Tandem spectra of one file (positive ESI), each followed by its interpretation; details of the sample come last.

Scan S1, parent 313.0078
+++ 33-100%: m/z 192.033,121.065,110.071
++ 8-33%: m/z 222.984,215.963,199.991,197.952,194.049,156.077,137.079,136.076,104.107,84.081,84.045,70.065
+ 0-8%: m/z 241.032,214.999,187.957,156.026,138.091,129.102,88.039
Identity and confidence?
Small ions: 110.071 C5H8N3+, 104.107 C5H14NO+, 84.081 C5H10N+, 84.045 C4H6NO+, 70.065 C4H8N+. Possible markers: 110.071 (histidine immonium), 104.107 (choline), 84.081 (lysine or pipecolate immonium). Observed at 0.3 min.

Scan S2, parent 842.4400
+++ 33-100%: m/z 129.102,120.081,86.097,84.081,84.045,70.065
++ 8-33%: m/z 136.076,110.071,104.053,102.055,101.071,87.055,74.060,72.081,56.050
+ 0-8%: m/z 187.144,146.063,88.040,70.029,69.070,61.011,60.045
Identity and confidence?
Small ions: 136.076 C8H10NO+, 129.102 C6H13N2O+, 120.081 C8H10N+, 110.071 C5H8N3+, 102.055 C4H8NO2+, 101.071 C4H9N2O+, 88.040 C3H6NO2+, 87.055 C3H7N2O+, 86.097 C5H12N+, 84.081 C5H10N+, 84.045 C4H6NO+, 74.060 C3H8NO+, 72.081 C4H10N+, 70.065 C4H8N+, 70.029 C3H4NO+, 69.070 C5H9+, 60.045 C2H6NO+, 56.050 C3H6N+. Possible markers: 120.081 (phenylalanine immonium), 86.097 (leucine or isoleucine immonium), 84.081 (lysine or pipecolate immonium). Observed at 4.1 min.

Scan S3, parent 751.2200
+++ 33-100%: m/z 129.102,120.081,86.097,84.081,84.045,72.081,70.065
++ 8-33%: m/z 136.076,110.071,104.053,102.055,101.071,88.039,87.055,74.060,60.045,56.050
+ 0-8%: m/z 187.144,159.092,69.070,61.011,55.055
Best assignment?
Small ions: 136.076 C8H10NO+, 129.102 C6H13N2O+, 120.081 C8H10N+, 110.071 C5H8N3+, 102.055 C4H8NO2+, 101.071 C4H9N2O+, 88.039 C3H6NO2+, 87.055 C3H7N2O+, 86.097 C5H12N+, 84.081 C5H10N+, 84.045 C4H6NO+, 74.060 C3H8NO+, 72.081 C4H10N+, 70.065 C4H8N+, 69.070 C5H9+, 60.045 C2H6NO+, 56.050 C3H6N+, 55.055 C4H7+. Possible markers: 136.076 (tyrosine immonium), 120.081 (phenylalanine immonium), 110.071 (histidine immonium). Observed at 4.1 min.

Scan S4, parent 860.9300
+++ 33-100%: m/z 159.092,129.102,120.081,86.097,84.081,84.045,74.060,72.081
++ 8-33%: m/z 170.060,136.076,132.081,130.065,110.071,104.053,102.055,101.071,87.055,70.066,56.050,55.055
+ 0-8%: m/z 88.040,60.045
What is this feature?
Small ions: 159.092 C10H11N2+, 136.076 C8H10NO+, 132.081 C9H10N+, 130.065 C9H8N+, 129.102 C6H13N2O+, 120.081 C8H10N+, 110.071 C5H8N3+, 102.055 C4H8NO2+, 101.071 C4H9N2O+, 88.040 C3H6NO2+, 87.055 C3H7N2O+, 86.097 C5H12N+, 84.081 C5H10N+, 84.045 C4H6NO+, 74.060 C3H8NO+, 72.081 C4H10N+, 70.066 C4H8N+, 60.045 C2H6NO+, 56.050 C3H6N+, 55.055 C4H7+. Possible markers: 159.092 (tryptophan immonium), 136.076 (tyrosine immonium), 130.065 (indole methylene). Observed at 4.0 min.

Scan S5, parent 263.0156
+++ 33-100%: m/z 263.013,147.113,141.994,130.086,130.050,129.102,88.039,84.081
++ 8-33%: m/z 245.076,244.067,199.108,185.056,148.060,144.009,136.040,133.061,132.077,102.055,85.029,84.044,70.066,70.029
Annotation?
Small ions: 85.029 C4H5O2+. Observed at 0.3 min.

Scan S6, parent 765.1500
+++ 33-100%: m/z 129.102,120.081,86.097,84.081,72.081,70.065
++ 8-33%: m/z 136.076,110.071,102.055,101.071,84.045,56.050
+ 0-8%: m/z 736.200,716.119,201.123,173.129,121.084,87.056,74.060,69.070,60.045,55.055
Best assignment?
Small ions: 136.076 C8H10NO+, 129.102 C6H13N2O+, 120.081 C8H10N+, 110.071 C5H8N3+, 102.055 C4H8NO2+, 101.071 C4H9N2O+, 87.056 C3H7N2O+, 86.097 C5H12N+, 84.081 C5H10N+, 84.045 C4H6NO+, 74.060 C3H8NO+, 72.081 C4H10N+, 70.065 C4H8N+, 60.045 C2H6NO+, 56.050 C3H6N+, 55.055 C4H7+. Possible markers: 136.076 (tyrosine immonium), 120.081 (phenylalanine immonium), 110.071 (histidine immonium). Observed at 3.9 min.

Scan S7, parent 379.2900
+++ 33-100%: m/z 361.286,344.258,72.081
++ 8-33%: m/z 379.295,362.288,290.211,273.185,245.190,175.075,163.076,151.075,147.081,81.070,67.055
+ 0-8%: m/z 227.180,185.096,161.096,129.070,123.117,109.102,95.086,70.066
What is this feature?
Small ions: 95.086 C7H11+, 81.070 C6H9+, 72.081 C4H10N+, 67.055 C5H7+. Observed at 4.5 min.

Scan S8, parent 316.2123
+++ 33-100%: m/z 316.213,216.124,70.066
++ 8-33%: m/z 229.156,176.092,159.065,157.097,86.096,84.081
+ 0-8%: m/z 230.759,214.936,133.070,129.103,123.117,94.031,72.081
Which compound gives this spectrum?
C16H30NO5+; most likely C16H29NO5 as [M+H]+. No structure assigned. Observed at 1.0 min.
Possible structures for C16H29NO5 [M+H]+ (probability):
  COC(=O)CCC(=O)OCCN1C(C)(C)CC(O)CC1(C)C 0.54
  C=C(CC(=O)OC)OOCCN1C(C)(C)CC(O)CC1(C)C 0.04
  something else 0.42
Peaks:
  70.066: C4H8N+
  72.081: C4H10N+
  84.081: C5H10N+
  86.096: C5H12N+
  123.117: C9H15+
  159.065: C7H11O4+
  176.092: C7H14NO4+
  216.124: C10H18NO4+
  316.213: precursor

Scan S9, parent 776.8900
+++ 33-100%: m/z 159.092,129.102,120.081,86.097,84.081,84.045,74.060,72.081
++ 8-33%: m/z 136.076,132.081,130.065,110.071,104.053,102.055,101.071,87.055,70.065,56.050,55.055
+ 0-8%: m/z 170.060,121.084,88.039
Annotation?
Small ions: 159.092 C10H11N2+, 136.076 C8H10NO+, 132.081 C9H10N+, 130.065 C9H8N+, 129.102 C6H13N2O+, 120.081 C8H10N+, 110.071 C5H8N3+, 102.055 C4H8NO2+, 101.071 C4H9N2O+, 88.039 C3H6NO2+, 87.055 C3H7N2O+, 86.097 C5H12N+, 84.081 C5H10N+, 84.045 C4H6NO+, 74.060 C3H8NO+, 72.081 C4H10N+, 70.065 C4H8N+, 56.050 C3H6N+, 55.055 C4H7+. Possible markers: 159.092 (tryptophan immonium), 136.076 (tyrosine immonium), 130.065 (indole methylene). Observed at 4.0 min.

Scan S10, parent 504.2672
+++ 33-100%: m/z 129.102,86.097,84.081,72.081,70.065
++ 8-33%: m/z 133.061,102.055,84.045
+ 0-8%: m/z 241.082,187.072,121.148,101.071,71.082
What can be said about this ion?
Ion formula probably C21H38N5O9+. A better scan would help confirm this. Observed at 0.5 min.
Peaks:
  70.065: C4H8N+
  72.081: C4H10N+
  84.045: C4H6NO+
  84.081: C5H10N+
  86.097: C5H12N+
  101.071: C4H9N2O+
  102.055: C4H8NO2+
  129.102: C6H13N2O+
  133.061: C4H9N2O3+
  187.072: C7H11N2O4+
  241.082: C10H13N2O5+

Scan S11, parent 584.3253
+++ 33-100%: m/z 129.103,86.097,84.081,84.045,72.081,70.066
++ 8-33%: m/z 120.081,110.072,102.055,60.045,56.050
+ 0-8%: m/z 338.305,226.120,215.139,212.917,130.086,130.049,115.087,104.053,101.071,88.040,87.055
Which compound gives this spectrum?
Small ions: 130.086 C6H12NO2+, 130.049 C5H8NO3+, 129.103 C6H13N2O+, 120.081 C8H10N+, 115.087 C5H11N2O+, 110.072 C5H8N3+, 102.055 C4H8NO2+, 88.040 C3H6NO2+, 86.097 C5H12N+, 84.081 C5H10N+, 84.045 C4H6NO+, 72.081 C4H10N+, 70.066 C4H8N+, 60.045 C2H6NO+, 56.050 C3H6N+. Possible markers: 120.081 (phenylalanine immonium), 110.072 (histidine immonium), 86.097 (leucine or isoleucine immonium). Observed at 3.0 min.

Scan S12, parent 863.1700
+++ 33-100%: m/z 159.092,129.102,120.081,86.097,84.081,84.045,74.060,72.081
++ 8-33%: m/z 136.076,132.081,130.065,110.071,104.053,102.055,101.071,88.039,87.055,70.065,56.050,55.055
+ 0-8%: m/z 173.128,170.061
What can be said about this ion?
Small ions: 159.092 C10H11N2+, 136.076 C8H10NO+, 132.081 C9H10N+, 130.065 C9H8N+, 129.102 C6H13N2O+, 120.081 C8H10N+, 110.071 C5H8N3+, 102.055 C4H8NO2+, 101.071 C4H9N2O+, 88.039 C3H6NO2+, 87.055 C3H7N2O+, 86.097 C5H12N+, 84.081 C5H10N+, 84.045 C4H6NO+, 74.060 C3H8NO+, 72.081 C4H10N+, 70.065 C4H8N+, 56.050 C3H6N+, 55.055 C4H7+. Possible markers: 159.092 (tryptophan immonium), 136.076 (tyrosine immonium), 130.065 (indole methylene). Observed at 4.0 min.

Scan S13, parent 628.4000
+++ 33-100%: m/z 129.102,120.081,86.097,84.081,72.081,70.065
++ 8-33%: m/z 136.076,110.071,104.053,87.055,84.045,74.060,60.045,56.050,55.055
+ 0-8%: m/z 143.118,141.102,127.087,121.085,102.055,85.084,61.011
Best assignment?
Small ions: 136.076 C8H10NO+, 129.102 C6H13N2O+, 120.081 C8H10N+, 110.071 C5H8N3+, 102.055 C4H8NO2+, 87.055 C3H7N2O+, 86.097 C5H12N+, 84.081 C5H10N+, 84.045 C4H6NO+, 74.060 C3H8NO+, 72.081 C4H10N+, 70.065 C4H8N+, 60.045 C2H6NO+, 56.050 C3H6N+, 55.055 C4H7+. Possible markers: 136.076 (tyrosine immonium), 120.081 (phenylalanine immonium), 110.071 (histidine immonium). Observed at 4.4 min.

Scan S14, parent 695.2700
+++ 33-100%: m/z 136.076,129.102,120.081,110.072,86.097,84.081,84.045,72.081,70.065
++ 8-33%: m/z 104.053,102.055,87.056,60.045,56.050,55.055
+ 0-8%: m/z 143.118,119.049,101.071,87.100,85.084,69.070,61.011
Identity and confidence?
Tentative formulas, best first: C30H43N6O11S+ (score 0.11, explains 97%). Small ions: 136.076 C8H10NO+, 129.102 C6H13N2O+, 120.081 C8H10N+, 110.072 C5H8N3+, 102.055 C4H8NO2+, 87.056 C3H7N2O+, 86.097 C5H12N+, 84.081 C5H10N+, 84.045 C4H6NO+, 72.081 C4H10N+, 70.065 C4H8N+, 60.045 C2H6NO+, 56.050 C3H6N+, 55.055 C4H7+. Possible markers: 136.076 (tyrosine immonium), 120.081 (phenylalanine immonium), 110.072 (histidine immonium). Observed at 4.5 min.

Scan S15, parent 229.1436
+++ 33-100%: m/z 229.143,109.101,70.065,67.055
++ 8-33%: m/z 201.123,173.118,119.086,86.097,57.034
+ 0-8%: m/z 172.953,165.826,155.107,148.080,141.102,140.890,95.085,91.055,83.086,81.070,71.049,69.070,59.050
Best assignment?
Small ions: 173.118 C9H17O3+, 155.107 C9H15O2+, 109.101 C8H13+, 86.097 C5H12N+, 70.065 C4H8N+, 67.055 C5H7+, 57.034 C3H5O+. Possible markers: 86.097 (leucine or isoleucine immonium), 70.065 (proline immonium). Observed at 3.2 min.

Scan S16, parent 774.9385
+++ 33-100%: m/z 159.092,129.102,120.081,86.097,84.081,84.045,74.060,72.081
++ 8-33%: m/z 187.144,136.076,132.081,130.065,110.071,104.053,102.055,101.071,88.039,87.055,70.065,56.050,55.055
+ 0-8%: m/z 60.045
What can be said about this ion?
Small ions: 159.092 C10H11N2+, 136.076 C8H10NO+, 132.081 C9H10N+, 130.065 C9H8N+, 129.102 C6H13N2O+, 120.081 C8H10N+, 110.071 C5H8N3+, 102.055 C4H8NO2+, 101.071 C4H9N2O+, 88.039 C3H6NO2+, 87.055 C3H7N2O+, 86.097 C5H12N+, 84.081 C5H10N+, 84.045 C4H6NO+, 74.060 C3H8NO+, 72.081 C4H10N+, 70.065 C4H8N+, 60.045 C2H6NO+, 56.050 C3H6N+, 55.055 C4H7+. Possible markers: 159.092 (tryptophan immonium), 136.076 (tyrosine immonium), 130.065 (indole methylene). Observed at 3.9 min.

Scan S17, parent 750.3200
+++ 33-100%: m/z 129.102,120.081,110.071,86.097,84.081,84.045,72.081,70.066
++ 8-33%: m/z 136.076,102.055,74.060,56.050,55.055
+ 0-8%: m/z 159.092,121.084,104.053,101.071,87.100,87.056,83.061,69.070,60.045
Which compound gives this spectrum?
Small ions: 159.092 C10H11N2+, 136.076 C8H10NO+, 129.102 C6H13N2O+, 120.081 C8H10N+, 110.071 C5H8N3+, 102.055 C4H8NO2+, 101.071 C4H9N2O+, 87.056 C3H7N2O+, 86.097 C5H12N+, 84.081 C5H10N+, 84.045 C4H6NO+, 74.060 C3H8NO+, 72.081 C4H10N+, 70.066 C4H8N+, 60.045 C2H6NO+, 56.050 C3H6N+, 55.055 C4H7+. Possible markers: 136.076 (tyrosine immonium), 120.081 (phenylalanine immonium), 110.071 (histidine immonium). Observed at 4.7 min.

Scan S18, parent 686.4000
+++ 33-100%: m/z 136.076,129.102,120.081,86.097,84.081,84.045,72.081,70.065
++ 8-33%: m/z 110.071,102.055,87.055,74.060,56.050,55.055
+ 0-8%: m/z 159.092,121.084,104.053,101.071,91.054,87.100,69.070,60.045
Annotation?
Small ions: 159.092 C10H11N2+, 136.076 C8H10NO+, 129.102 C6H13N2O+, 120.081 C8H10N+, 110.071 C5H8N3+, 102.055 C4H8NO2+, 101.071 C4H9N2O+, 91.054 C7H7+, 87.055 C3H7N2O+, 86.097 C5H12N+, 84.081 C5H10N+, 84.045 C4H6NO+, 74.060 C3H8NO+, 72.081 C4H10N+, 70.065 C4H8N+, 69.070 C5H9+, 60.045 C2H6NO+, 56.050 C3H6N+, 55.055 C4H7+. Possible markers: 136.076 (tyrosine immonium), 120.081 (phenylalanine immonium), 110.071 (histidine immonium). Observed at 4.5 min.

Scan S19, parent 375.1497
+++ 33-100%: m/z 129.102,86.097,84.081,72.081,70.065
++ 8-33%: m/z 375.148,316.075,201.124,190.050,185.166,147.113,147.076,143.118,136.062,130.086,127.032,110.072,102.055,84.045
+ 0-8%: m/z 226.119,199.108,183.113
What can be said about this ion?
Tentative formulas, best first: C18H23N4O3S+ (score 0.08, explains 95%). Small ions: 147.113 C6H15N2O2+, 147.076 C5H11N2O3+, 143.118 C7H15N2O+, 136.062 C5H6N5+, 130.086 C6H12NO2+, 129.102 C6H13N2O+, 110.072 C5H8N3+, 102.055 C4H8NO2+, 86.097 C5H12N+, 84.081 C5H10N+, 84.045 C4H6NO+, 72.081 C4H10N+, 70.065 C4H8N+. Possible markers: 136.062 (protonated adenine), 110.072 (histidine immonium), 86.097 (leucine or isoleucine immonium). Observed at 0.5 min.

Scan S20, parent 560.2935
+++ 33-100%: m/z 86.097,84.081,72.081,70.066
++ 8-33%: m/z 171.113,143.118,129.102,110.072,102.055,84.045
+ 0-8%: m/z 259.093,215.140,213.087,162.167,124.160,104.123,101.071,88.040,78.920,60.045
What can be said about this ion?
Ion formula C24H42N5O10+; adduct and structure open. A better scan would help confirm this. Observed at 2.6 min.
Peaks:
  60.045: C2H6NO+
  70.066: C4H8N+
  72.081: C4H10N+
  84.045: C4H6NO+
  84.081: C5H10N+
  86.097: C5H12N+
  88.040: C3H6NO2+
  101.071: C4H9N2O+
  102.055: C4H8NO2+
  110.072: C5H8N3+
  129.102: C6H13N2O+
  143.118: C7H15N2O+
  171.113: C8H15N2O2+
  213.087: C9H13N2O4+
  215.140: C10H19N2O3+
  259.093: C10H15N2O6+

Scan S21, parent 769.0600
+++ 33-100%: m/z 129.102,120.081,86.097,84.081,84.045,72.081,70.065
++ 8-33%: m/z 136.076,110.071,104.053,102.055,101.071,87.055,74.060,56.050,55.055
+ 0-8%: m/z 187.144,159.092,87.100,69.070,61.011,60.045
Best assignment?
Small ions: 159.092 C10H11N2+, 136.076 C8H10NO+, 129.102 C6H13N2O+, 120.081 C8H10N+, 110.071 C5H8N3+, 102.055 C4H8NO2+, 101.071 C4H9N2O+, 87.055 C3H7N2O+, 86.097 C5H12N+, 84.081 C5H10N+, 84.045 C4H6NO+, 74.060 C3H8NO+, 72.081 C4H10N+, 70.065 C4H8N+, 69.070 C5H9+, 60.045 C2H6NO+, 56.050 C3H6N+, 55.055 C4H7+. Possible markers: 136.076 (tyrosine immonium), 120.081 (phenylalanine immonium), 110.071 (histidine immonium). Observed at 4.8 min.

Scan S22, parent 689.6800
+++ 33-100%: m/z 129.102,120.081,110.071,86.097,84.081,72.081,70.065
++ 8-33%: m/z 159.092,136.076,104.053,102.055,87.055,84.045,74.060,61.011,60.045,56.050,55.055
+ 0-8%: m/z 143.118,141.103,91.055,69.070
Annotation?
Small ions: 159.092 C10H11N2+, 136.076 C8H10NO+, 129.102 C6H13N2O+, 120.081 C8H10N+, 110.071 C5H8N3+, 102.055 C4H8NO2+, 87.055 C3H7N2O+, 86.097 C5H12N+, 84.081 C5H10N+, 84.045 C4H6NO+, 74.060 C3H8NO+, 72.081 C4H10N+, 70.065 C4H8N+, 60.045 C2H6NO+, 56.050 C3H6N+, 55.055 C4H7+. Possible markers: 136.076 (tyrosine immonium), 120.081 (phenylalanine immonium), 110.071 (histidine immonium). Observed at 4.4 min.

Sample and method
Sample origin: Mus musculus
Acquired on: Q Exactive
Material: jejunum
Extract: methanol-water (1:1)
Method: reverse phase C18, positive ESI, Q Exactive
Title: ABX 3D Mouse Plates 1-16
Repository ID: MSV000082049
